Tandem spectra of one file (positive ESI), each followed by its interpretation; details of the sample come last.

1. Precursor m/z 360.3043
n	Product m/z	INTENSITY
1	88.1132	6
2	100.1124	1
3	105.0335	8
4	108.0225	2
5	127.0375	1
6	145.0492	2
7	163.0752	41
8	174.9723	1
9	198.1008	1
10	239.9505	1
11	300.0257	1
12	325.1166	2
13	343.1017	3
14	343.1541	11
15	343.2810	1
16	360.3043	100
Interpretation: Fragments with one fitting formula: 88.1132 C5H14N+. Formula candidates: C22H38N3O+ (43% of fragment height). RT = 5.0 min

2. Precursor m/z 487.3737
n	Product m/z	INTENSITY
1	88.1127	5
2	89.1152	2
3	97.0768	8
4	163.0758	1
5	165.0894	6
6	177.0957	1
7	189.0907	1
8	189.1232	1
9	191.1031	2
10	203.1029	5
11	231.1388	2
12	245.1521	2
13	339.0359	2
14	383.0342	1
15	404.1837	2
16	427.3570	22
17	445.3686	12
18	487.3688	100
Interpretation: Fragments with one fitting formula: 97.0768 C5H9N2+, 88.1127 C5H14N+. RT = 4.8 min

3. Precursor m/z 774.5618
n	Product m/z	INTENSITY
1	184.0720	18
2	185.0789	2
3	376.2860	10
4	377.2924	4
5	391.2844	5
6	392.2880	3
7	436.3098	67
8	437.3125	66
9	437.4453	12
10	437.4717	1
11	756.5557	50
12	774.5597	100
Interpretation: A weak lead: PC 34:2;O, C42H80NO9P, [M+H]+. This scan alone may not settle the call. (p = 0.53). RT = 4.5 min.
Peaks:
- 184.0720: C5H15NO4P+
- 376.2860: C23H38NO3+
- 391.2844: C24H39O4+
- 756.5557: C42H79NO8P+ loss of H2O
- 774.5597: C42H81NO9P+ precursor

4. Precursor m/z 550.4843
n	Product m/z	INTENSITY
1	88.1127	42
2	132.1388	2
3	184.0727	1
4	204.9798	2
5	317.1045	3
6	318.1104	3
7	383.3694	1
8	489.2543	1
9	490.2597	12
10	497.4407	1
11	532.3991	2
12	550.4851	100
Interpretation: Fragments with one fitting formula: 88.1127 C5H14N+. Formula candidates: C34H64NO4+ (46% of fragment height). RT = 4.9 min

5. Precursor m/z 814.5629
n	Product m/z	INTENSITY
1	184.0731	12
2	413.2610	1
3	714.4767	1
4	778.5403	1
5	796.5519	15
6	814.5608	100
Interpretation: Best ion formula, uncertain: C44H81NO10P+. Class: Glycerophospholipids. (p = 0.83). RT = 3.8 min.
Peaks:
- 184.0731: C5H15NO4P+
- 778.5403: C44H77NO8P+ loss of 2 H2O
- 796.5519: C44H79NO9P+ loss of H2O
- 814.5608: C44H81NO10P+ precursor

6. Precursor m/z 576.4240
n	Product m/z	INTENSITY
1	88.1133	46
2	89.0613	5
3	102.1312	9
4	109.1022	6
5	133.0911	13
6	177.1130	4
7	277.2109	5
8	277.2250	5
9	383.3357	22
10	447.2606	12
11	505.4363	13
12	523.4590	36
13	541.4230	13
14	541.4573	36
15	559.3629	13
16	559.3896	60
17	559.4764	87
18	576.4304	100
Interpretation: Fragments with one fitting formula: 109.1022 C8H13+, 88.1133 C5H14N+. RT = 4.8 min

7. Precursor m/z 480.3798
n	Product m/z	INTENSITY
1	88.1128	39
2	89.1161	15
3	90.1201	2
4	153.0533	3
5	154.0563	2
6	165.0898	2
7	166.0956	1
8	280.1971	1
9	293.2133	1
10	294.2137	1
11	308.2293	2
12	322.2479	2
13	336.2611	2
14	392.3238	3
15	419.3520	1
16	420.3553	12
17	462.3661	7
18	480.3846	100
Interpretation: Precursor loses H2O to 462.3661, C2H4O2 to 420.3553. Fragments with one fitting formula: 88.1128 C5H14N+. RT = 4.1 min

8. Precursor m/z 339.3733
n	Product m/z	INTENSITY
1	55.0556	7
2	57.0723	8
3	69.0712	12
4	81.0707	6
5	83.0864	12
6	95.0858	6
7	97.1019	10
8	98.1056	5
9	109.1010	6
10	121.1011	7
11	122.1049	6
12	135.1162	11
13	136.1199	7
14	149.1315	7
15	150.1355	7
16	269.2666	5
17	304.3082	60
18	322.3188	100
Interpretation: Fragments with one fitting formula: 121.1011 C9H13+, 109.1010 C8H13+, 97.1019 C7H13+, 95.0858 C7H11+, 83.0864 C6H11+, 81.0707 C6H9+, 69.0712 C5H9+. RT = 4.5 min

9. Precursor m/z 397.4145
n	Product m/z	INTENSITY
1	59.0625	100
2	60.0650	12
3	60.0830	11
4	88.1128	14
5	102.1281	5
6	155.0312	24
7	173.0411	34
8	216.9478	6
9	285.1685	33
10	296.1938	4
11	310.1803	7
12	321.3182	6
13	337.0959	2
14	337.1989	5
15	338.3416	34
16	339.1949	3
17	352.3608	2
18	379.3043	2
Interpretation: Best ion formula, uncertain: C25H53N2O+. This scan alone may not settle the call. RT = 4.6 min

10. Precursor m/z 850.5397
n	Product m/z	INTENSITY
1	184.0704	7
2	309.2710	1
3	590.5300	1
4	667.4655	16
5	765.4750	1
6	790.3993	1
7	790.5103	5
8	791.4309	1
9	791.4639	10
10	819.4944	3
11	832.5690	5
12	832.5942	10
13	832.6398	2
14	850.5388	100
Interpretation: C48H78NNaO8P+; most likely C48H78NO8P as [M+Na]+. No structure assigned. Class: Glycerophospholipids. (p = 0.83). RT = 5.4 min.
Peaks:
- 790.5103: C46H74NNaO6P+ loss of C2H4O2
- 791.4639: C45H69NaO8P+ loss of C3H9N
- 819.4944: C47H73NaO8P+ loss of CH5N
- 850.5388: C48H78NNaO8P+ precursor

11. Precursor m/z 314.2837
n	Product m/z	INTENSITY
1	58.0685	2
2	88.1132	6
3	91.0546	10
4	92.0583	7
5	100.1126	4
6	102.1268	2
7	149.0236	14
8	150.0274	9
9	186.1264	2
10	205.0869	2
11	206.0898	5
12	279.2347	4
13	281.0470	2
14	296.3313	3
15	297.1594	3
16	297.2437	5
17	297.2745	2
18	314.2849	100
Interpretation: Fragments with one fitting formula: 102.1268 C6H16N+, 100.1126 C6H14N+, 91.0546 C7H7+, 88.1132 C5H14N+. RT = 4.6 min

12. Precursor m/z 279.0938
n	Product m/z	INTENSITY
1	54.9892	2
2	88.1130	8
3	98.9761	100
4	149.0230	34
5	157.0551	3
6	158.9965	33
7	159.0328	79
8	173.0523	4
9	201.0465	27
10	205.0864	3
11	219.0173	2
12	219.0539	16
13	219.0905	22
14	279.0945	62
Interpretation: Likely metal adduct ion. (p = 0.62). RT = 4.9 min

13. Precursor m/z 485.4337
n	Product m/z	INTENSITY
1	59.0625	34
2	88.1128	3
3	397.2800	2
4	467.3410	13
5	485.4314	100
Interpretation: The ion is C28H57N2O4+. Another ion of the same compound would help confirm this. RT = 5.5 min

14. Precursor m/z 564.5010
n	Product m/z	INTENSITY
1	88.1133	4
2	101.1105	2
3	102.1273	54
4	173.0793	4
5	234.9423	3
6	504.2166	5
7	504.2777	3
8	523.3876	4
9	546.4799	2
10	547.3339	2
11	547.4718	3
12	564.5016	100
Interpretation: Formula candidates: C35H66NO4+ (54% of fragment height). If C35H66NO4+: fragments: 547.4718 C35H63O4+, 173.0793 C8H13O4+. RT = 4.9 min

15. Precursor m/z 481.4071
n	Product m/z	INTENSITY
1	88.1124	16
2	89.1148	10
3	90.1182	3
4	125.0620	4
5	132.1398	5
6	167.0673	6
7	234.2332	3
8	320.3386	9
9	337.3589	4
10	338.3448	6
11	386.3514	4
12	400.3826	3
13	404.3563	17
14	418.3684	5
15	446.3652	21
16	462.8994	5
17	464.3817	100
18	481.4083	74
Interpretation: Precursor loses NH3 to 464.3817. Fragments with one fitting formula: 88.1124 C5H14N+. RT = 4.9 min

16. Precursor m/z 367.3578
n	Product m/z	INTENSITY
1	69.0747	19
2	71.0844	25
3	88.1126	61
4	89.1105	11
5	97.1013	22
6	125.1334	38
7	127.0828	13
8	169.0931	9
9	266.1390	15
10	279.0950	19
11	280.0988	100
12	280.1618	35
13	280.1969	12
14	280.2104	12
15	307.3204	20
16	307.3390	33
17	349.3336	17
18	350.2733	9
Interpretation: Best ion formula, uncertain: C24H47O2+. RT = 4.5 min

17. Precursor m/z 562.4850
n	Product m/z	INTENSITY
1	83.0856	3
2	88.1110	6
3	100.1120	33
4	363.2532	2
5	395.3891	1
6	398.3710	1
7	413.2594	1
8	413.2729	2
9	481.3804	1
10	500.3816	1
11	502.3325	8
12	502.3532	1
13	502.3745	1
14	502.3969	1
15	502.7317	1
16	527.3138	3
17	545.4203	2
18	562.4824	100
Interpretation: Fragments with one fitting formula: 100.1120 C6H14N+, 88.1110 C5H14N+, 83.0856 C6H11+. Formula candidates: C35H64NO4+ (39% of fragment height). RT = 5.0 min

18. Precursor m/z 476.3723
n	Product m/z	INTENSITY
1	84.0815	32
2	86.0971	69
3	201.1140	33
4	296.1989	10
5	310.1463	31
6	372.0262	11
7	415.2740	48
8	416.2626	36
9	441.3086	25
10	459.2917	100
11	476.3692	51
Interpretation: Fragments with one fitting formula: 86.0971 C5H12N+, 84.0815 C5H10N+. RT = 3.8 min

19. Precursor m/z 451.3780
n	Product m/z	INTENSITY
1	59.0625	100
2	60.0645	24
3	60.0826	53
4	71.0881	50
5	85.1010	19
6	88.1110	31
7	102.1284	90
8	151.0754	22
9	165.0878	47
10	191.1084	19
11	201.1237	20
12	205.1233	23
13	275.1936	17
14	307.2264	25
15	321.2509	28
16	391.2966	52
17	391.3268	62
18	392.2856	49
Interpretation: Fragments with one fitting formula: 102.1284 C6H16N+, 88.1110 C5H14N+, 85.1010 C6H13+. RT = 4.8 min

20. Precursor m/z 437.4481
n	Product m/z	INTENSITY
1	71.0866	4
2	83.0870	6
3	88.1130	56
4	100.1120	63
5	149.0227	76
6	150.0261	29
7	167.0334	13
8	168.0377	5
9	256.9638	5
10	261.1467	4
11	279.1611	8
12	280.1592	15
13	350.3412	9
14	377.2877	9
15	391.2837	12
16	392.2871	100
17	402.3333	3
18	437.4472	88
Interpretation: The ion is C28H57N2O+. This scan alone may not settle the call. RT = 4.4 min

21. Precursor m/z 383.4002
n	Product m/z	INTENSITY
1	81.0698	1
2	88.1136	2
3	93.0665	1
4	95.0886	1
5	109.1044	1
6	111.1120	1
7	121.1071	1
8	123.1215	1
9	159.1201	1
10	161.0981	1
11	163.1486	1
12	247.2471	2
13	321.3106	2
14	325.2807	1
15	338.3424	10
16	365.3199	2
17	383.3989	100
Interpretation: Best ion formula, uncertain: C24H51N2O+. This scan alone may not settle the call. (p = 0.81). RT = 4.5 min.
Peaks:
- 81.0698: C6H9+
- 163.1486: C12H19+
- 338.3424: C22H44NO+ loss of C2H7N
- 383.3989: C24H51N2O+ precursor

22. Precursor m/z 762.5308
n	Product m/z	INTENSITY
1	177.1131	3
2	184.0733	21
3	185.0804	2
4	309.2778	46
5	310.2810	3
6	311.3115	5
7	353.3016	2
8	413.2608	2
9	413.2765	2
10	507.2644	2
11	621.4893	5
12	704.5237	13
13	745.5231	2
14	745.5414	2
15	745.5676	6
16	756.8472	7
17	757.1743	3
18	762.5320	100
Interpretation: Probably PS 34:1, C40H76NO10P, as [M+H]+. (p = 0.70). RT = 5.5 min.
Peaks:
- 184.0733: C5H15NO4P+
- 185.0804: C9H13O4+
- 309.2778: C20H37O2+
- 704.5237: C38H75NO8P+ loss of C2H2O2
- 762.5320: C40H77NO10P+ precursor

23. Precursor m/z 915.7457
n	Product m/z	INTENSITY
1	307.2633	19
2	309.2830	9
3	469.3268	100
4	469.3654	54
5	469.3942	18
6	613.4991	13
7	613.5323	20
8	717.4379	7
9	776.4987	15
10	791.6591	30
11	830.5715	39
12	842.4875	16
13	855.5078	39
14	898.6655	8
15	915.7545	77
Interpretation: Best ion formula, uncertain: C58H100NaO6+. Another ion of the same compound would help confirm this. (p = 0.77). RT = 5.5 min.
Peaks:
- 307.2633: C20H35O2+
- 469.3268: C28H46NaO4+
- 613.4991: C41H66NaO2+
- 791.6591: C52H87O5+ loss of C6H13NaO

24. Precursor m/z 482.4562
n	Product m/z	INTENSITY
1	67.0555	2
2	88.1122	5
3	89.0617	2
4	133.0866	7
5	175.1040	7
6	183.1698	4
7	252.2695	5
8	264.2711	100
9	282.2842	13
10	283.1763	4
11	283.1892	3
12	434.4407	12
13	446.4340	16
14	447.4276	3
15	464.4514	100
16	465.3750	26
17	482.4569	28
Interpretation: Precursor loses 2 H2O to 446.4340. Fragments with one fitting formula: 88.1122 C5H14N+. RT = 5.5 min

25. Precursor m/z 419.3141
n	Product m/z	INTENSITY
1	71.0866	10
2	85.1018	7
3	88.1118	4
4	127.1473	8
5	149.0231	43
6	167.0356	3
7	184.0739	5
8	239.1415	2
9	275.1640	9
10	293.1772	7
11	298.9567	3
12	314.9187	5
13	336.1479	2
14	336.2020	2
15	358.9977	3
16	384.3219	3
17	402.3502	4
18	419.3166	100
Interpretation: [M+H]+ of C26H42O4; probably Diisononyl phthalate, CC(C)CCCCCCOC(=O)c1ccccc1C(=O)OCCCCCCC(C)C or a near isomer. Class: Benzene and substituted derivatives. This scan alone may not settle the call. (p = 0.71). RT = 4.4 min.
Peaks:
- 71.0866: C5H11+
- 85.1018: C6H13+
- 127.1473: C9H19+
- 149.0231: C8H5O3+
- 275.1640: C17H23O3+ loss of C9H20O
- 419.3166: C26H43O4+ precursor
Structure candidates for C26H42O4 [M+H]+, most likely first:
- Diisononyl phthalate, CC(C)CCCCCCOC(=O)c1ccccc1C(=O)OCCCCCCC(C)C 71%
- Bis(3,5,5-trimethylhexyl) phthalate, CC(CCOC(=O)c1ccccc1C(=O)OCCC(C)CC(C)(C)C)CC(C)(C)C 7%
- none of these 22%

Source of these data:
Organism or sample type: Rattus norvegicus
Study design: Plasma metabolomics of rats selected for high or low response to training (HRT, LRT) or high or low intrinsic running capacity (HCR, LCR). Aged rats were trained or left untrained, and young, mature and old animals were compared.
Method: RP LC-QTOF
Material: plasma
Dataset: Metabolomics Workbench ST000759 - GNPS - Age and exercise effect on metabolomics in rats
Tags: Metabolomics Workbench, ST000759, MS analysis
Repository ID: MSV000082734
